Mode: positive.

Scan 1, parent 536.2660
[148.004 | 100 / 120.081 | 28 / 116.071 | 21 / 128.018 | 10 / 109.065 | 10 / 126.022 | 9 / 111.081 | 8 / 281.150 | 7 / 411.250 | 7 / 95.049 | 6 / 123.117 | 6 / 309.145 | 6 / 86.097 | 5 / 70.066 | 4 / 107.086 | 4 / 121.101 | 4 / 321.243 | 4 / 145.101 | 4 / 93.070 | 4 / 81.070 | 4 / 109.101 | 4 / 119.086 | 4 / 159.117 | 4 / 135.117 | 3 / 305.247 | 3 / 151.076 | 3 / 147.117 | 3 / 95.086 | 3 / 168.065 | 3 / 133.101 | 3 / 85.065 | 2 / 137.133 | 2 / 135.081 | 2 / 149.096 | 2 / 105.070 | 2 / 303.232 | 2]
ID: Likely formula C26H43NO7S ([M+Na]+, ion C26H43NNaO7S+). Likely class: Steroids and steroid derivatives. Another ion of the same compound would help confirm this. It comes off at 197 s.

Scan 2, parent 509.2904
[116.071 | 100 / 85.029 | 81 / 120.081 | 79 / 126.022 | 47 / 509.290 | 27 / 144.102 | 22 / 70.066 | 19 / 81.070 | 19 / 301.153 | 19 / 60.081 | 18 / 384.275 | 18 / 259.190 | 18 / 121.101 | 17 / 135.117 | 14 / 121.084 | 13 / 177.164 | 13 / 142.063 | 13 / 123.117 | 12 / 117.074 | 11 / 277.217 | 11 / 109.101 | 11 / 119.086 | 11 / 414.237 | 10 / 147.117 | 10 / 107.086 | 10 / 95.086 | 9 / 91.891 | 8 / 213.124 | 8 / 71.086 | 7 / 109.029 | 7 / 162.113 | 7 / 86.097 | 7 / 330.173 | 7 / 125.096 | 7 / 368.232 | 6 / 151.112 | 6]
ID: Main product ions: 120.081 C8H10N+, 116.071 C5H10NO2+, 85.029 C4H5O2+. Likely formula C23H44N2O8S ([M+H]+, ion C23H45N2O8S+). It comes off at 197 s.
Possible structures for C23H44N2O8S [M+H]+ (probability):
- C[N+](C)(C)CC(CC(=O)[O-])OC(=O)CCCCCCCCCCCCC(=O)NCCS(=O)(=O)O (in silico), p=19%
- not listed, p=81%

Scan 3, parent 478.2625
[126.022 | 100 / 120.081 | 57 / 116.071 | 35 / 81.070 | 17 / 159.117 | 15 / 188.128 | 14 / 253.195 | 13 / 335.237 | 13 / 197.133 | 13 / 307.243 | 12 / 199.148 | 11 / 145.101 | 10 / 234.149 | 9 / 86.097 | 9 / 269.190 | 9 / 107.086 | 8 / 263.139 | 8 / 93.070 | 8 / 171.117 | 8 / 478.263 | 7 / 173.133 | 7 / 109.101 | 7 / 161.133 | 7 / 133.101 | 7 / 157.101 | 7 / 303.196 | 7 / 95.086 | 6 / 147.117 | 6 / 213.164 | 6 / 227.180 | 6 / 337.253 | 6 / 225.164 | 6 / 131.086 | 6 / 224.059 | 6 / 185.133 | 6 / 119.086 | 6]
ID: Fragment formulas: 188.128 C9H18NO3+, 159.117 C12H15+, 126.022 C2H8NO3S+, 120.081 C8H10N+, 116.071 C5H10NO2+, 81.070 C6H9+. Ion formula probably C26H40NO5S+. It comes off at 195 s.

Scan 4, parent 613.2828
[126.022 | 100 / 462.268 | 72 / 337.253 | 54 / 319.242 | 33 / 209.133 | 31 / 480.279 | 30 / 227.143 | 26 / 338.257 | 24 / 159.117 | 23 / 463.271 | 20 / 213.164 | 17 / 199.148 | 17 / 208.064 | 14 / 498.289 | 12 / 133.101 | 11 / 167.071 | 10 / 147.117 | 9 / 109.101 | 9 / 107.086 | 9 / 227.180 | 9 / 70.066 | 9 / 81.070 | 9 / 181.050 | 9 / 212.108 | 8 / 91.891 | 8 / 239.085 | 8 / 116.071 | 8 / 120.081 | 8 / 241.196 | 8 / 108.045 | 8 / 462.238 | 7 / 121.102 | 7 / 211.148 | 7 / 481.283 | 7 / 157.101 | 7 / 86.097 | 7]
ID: Ion formula probably C26H49N2O10S2+. It comes off at 190 s.
Possible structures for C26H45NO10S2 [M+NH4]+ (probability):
- 3-Sulfocholyltaurine, CC(CCC(=O)NCCS(=O)(=O)O)C1CCC2C3C(O)CC4CC(OS(=O)(=O)O)CCC4(C)C3CC(O)C12C, p=12%
- not listed, p=88%

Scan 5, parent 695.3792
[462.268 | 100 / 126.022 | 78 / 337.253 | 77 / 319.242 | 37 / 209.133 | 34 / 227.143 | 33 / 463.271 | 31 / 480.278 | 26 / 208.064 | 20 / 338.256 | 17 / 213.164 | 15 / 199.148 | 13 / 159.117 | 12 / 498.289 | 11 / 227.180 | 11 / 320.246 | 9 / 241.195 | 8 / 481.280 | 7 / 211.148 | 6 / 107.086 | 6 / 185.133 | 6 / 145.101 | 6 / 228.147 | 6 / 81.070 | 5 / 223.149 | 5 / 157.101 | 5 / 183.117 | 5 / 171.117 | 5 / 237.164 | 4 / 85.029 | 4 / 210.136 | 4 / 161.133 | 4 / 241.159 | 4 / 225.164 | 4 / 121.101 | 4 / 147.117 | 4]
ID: Assigned ions: 227.143 C16H19O+, 126.022 C2H8NO3S+. Composition C32H59N2O12S+; not identified further. It comes off at 197 s.

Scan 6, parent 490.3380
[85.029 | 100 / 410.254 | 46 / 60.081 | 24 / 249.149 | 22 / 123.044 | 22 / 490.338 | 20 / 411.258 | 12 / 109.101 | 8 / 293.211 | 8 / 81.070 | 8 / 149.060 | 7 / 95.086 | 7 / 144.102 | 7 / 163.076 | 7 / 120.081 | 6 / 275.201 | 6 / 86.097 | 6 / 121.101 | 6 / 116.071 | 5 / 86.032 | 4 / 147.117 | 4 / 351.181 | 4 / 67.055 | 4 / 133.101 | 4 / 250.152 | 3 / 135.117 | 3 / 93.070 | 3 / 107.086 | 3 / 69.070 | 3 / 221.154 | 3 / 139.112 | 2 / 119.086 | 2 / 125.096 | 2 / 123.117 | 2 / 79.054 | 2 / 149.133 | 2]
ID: A weak lead: CAR 18:1;O4, C25H47NO8, [M+H]+. It comes off at 192 s.

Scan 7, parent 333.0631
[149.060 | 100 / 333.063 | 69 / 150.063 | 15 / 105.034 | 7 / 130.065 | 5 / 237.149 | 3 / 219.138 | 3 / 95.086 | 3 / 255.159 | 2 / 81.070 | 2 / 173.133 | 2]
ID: Likely Sulfadimethoxine, COc1cc(NS(=O)(=O)c2ccc(N)cc2)nc(OC)n1 (C12H14N4O4S, [M+Na]+). Likely class: Benzene and substituted derivatives. Another ion of the same compound would help confirm this. It comes off at 195 s.

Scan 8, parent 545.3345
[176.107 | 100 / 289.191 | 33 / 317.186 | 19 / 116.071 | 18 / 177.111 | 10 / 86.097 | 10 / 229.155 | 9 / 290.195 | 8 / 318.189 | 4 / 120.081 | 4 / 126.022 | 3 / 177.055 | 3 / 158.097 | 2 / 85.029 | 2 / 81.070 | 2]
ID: Fragments: 317.186 C18H25N2O3+, 289.191 C17H25N2O2+, 176.107 C11H14NO+, 116.071 C5H10NO2+. Likely formula C29H44N4O6 ([M+H]+, ion C29H45N4O6+). It comes off at 193 s.

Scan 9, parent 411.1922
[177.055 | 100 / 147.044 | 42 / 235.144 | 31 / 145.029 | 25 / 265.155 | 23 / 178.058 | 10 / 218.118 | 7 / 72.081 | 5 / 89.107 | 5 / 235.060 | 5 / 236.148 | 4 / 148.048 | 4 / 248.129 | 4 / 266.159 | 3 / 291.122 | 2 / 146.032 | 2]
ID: Fragment formulas: 177.055 C10H9O3+, 147.044 C9H7O2+. Likely COc1cc(C=CC(=O)NCCCCNC(=O)C=Cc2ccc(O)cc2)ccc1O (C23H26N2O5, [M+H]+). Likely class: Cinnamic acids and derivatives. It comes off at 187 s.
Possible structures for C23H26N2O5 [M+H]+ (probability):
- COc1cc(C=CC(=O)NCCCCNC(=O)C=Cc2ccc(O)cc2)ccc1O, p=72%
- Coumaroyl feruloylputrescine, COc1cc(C=CC(=O)N(CCCCN)C(=O)C=Cc2ccc(O)cc2)ccc1O, p=4%
- not listed, p=24%

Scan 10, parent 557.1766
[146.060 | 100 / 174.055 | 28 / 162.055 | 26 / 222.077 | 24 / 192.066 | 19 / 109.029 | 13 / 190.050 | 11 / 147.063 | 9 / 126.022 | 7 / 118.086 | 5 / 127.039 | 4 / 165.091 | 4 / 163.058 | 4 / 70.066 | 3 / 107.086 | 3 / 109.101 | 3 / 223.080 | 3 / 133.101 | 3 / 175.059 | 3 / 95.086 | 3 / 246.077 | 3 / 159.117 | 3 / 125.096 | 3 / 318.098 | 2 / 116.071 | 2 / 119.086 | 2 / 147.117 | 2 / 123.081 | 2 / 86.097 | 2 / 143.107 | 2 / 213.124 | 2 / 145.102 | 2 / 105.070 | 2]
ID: Fragments with one fitting formula: 118.086 C5H12NO2+, 109.029 C6H5O2+. No formula scored well. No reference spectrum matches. It comes off at 192 s.

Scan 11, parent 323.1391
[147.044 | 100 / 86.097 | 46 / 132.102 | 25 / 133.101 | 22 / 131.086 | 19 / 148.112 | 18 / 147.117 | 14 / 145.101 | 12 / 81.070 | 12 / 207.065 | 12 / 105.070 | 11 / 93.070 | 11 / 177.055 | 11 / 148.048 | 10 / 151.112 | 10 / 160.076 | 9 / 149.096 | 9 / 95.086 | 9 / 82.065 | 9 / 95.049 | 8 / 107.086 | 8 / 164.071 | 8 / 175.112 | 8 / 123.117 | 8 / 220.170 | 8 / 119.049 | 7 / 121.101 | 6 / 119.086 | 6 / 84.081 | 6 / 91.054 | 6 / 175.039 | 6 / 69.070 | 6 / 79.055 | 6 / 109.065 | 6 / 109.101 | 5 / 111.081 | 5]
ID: Main product ions: 147.044 C9H7O2+, 86.097 C5H12N+. [M+H]+ of C19H18N2O3; probably N-(p-Coumaroyl) serotonin, O=C(C=Cc1ccc(O)cc1)NCCc1c[nH]c2ccc(O)cc12 or a near isomer. It comes off at 188 s.
Possible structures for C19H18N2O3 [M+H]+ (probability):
- N-(p-Coumaroyl) serotonin, O=C(C=Cc1ccc(O)cc1)NCCc1c[nH]c2ccc(O)cc12, p=27%
- not listed, p=73%

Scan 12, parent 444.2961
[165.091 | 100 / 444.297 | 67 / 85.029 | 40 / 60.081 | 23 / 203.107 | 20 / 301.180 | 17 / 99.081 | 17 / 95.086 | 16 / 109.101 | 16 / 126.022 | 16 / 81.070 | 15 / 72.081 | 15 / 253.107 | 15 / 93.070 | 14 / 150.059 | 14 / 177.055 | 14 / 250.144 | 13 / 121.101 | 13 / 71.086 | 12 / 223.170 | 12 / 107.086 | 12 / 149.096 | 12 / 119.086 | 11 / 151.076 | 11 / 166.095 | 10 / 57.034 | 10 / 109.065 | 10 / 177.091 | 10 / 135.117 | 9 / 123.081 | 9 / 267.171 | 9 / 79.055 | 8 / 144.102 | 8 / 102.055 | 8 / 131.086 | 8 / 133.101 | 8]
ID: Main product ions: 203.107 C13H15O2+, 165.091 C10H13O2+, 99.081 C6H11O+, 95.086 C7H11+, 85.029 C4H5O2+, 60.081 C3H10N+. Ion formula probably C23H42NO7+. It comes off at 199 s.

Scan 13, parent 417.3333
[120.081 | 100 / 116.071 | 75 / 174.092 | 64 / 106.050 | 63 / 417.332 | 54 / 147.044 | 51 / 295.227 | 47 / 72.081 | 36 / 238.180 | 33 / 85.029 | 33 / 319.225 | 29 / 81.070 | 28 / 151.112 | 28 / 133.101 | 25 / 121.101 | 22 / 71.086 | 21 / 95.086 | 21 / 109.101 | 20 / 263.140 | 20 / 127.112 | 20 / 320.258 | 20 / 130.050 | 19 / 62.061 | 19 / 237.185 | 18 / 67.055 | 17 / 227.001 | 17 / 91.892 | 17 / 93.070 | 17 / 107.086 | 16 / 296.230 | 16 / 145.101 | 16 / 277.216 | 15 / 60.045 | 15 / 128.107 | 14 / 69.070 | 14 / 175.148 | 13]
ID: Composition C22H45N2O5+; not identified further. A better scan would help confirm this. It comes off at 197 s.

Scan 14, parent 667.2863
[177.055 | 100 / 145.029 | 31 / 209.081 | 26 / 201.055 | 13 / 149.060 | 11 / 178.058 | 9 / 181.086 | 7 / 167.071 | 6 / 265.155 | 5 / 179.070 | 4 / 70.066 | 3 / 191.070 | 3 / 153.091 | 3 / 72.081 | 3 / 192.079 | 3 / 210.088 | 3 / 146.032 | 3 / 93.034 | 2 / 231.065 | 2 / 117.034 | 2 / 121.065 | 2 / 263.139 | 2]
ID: Peaks explained: 209.081 C11H13O4+, 201.055 C12H9O3+, 181.086 C10H13O3+, 177.055 C10H9O3+, 149.060 C9H9O2+, 145.029 C9H5O2+. Ion formula probably C35H43N2O11+. It comes off at 187 s.

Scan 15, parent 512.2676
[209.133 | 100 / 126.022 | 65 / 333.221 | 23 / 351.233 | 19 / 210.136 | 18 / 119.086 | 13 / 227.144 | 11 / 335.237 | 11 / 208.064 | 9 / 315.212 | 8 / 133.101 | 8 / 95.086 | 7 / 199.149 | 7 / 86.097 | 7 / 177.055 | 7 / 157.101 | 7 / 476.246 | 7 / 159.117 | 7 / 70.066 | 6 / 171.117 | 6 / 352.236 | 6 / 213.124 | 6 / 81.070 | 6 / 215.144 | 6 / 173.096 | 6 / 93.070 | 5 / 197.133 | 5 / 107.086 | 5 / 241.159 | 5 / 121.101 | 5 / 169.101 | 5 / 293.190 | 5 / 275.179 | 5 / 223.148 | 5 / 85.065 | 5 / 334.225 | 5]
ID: Fragments: 333.221 C24H29O+, 209.133 C16H17+, 126.022 C2H8NO3S+. Likely formula C26H41NO7S ([M+H]+, ion C26H42NO7S+). Likely class: Steroids and steroid derivatives. It comes off at 189 s.
Possible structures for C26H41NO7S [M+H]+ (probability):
- CC(CCC(=O)NCCS(=O)(=O)O)C1CCC2C3C(O)CC4=CC(=O)CCC4(C)C3CC(O)C12C (in silico), p=11%
- not listed, p=89%

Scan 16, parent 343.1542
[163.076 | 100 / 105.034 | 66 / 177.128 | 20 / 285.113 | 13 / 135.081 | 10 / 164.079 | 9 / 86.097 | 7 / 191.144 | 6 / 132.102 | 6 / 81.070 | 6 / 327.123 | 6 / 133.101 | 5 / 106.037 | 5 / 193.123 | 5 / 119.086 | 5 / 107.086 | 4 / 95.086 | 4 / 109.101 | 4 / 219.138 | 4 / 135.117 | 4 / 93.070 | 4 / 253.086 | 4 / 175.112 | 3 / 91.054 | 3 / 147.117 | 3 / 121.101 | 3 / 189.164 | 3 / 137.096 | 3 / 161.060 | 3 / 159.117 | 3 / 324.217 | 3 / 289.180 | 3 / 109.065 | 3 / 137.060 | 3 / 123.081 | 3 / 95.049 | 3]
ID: Assigned ions: 163.076 C10H11O2+, 105.034 C7H5O+. Tentatively Di(propylene glycol) dibenzoate, CC(COCC(C)OC(=O)c1ccccc1)OC(=O)c1ccccc1 (C20H22O5, [M+H]+). It comes off at 188 s.
Possible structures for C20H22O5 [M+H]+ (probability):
- Di(propylene glycol) dibenzoate, CC(COCC(C)OC(=O)c1ccccc1)OC(=O)c1ccccc1, p=54%
- 2-(2-benzoyloxypropoxy)propyl benzoate, CC(COC(=O)c1ccccc1)OCC(C)OC(=O)c1ccccc1, p=21%
- 3-(3-benzoyloxypropoxy)propyl benzoate, O=C(OCCCOCCCOC(=O)c1ccccc1)c1ccccc1, p=13%
- 2-(1-benzoyloxypropan-2-yloxy)propyl benzoate, CC(COC(=O)c1ccccc1)OC(C)COC(=O)c1ccccc1, p=3%
- not listed, p=9%

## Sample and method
Source: Mus musculus
Mass spectrometer: Q Exactive
Method: C18 positive mode DDA Q Exactive
Material: feces
Dataset: Maternal Infant Mouse Antibiotics
Accession: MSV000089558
